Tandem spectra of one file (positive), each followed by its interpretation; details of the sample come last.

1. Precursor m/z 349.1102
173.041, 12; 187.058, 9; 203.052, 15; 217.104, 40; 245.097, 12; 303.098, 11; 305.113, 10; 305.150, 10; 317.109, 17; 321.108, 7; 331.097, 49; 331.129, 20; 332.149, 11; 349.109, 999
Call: Ion C12H22NaO10+, likely [M+Na]+ of C12H22O10; structure open. Eluted at 39 s.

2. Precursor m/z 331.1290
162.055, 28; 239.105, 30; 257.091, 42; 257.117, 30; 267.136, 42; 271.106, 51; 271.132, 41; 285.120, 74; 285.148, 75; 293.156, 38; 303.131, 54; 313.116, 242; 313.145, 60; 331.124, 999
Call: Neutral losses: C2H4O2 to 271.106. Eluted at 263 s.

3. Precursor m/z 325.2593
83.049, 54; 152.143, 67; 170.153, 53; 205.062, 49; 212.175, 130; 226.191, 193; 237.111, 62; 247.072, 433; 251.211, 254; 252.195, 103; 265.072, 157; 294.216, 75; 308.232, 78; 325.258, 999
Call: Neutral losses: NH3 to 308.232, CH5N to 294.216. By mass alone: 170.153 C10H20NO+, 152.143 C10H18N+, 83.049 C5H7O+. Eluted at 332 s.

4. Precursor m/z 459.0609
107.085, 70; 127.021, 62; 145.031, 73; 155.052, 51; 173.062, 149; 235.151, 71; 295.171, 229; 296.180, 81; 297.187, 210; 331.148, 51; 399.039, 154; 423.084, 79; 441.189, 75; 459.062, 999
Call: Neutral losses: HCl to 423.084, C2H4O2 to 399.039. By mass alone: 107.085 C8H11+. Eluted at 339 s.

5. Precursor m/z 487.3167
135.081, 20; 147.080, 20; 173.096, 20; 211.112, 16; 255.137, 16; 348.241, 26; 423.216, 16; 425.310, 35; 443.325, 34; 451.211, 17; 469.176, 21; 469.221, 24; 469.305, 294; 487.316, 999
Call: Tentative composition C28H43N2O5+. This ion alone may not settle the call. Eluted at 365 s.
Assigned peaks: 147.080 C10H11O+; 173.096 C12H13O+; 255.137 C17H19O2+; 443.325 C27H43N2O3+; 469.305 C28H41N2O4+; 487.316 C28H43N2O5+ precursor

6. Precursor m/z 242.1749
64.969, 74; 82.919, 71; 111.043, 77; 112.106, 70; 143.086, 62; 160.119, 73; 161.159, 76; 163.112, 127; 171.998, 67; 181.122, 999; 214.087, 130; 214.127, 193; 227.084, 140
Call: Tentative composition C13H24NO3+. Eluted at 371 s.
Assigned peaks: 111.043 C6H7O2+; 163.112 C11H15O+; 181.122 C11H17O2+

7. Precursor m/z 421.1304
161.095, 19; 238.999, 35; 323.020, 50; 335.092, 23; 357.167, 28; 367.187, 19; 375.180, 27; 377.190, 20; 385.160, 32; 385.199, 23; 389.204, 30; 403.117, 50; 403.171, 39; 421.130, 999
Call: By mass alone: 161.095 C11H13O+. Eluted at 374 s.

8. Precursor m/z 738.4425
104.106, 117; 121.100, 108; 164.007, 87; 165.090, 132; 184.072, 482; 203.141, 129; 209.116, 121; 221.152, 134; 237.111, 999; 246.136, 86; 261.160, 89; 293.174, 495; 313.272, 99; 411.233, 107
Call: By mass alone: 104.106 C5H14NO+. Eluted at 599 s.

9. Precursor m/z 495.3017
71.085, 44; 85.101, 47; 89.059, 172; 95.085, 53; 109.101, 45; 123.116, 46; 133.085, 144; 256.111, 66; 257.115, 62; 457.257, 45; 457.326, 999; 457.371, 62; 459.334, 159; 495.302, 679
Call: By mass alone: 133.085 C6H13O3+, 95.085 C7H11+, 89.059 C4H9O2+. Often a marker: 89.059 (polyethylene glycol unit); isomers are possible. Eluted at 605 s.

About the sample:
Source given for the study: environmental samples
Mass spectrometer: LTQ Orbitrap Elite
This injection: material: seawater or river water, PPL solid-phase extract
Study: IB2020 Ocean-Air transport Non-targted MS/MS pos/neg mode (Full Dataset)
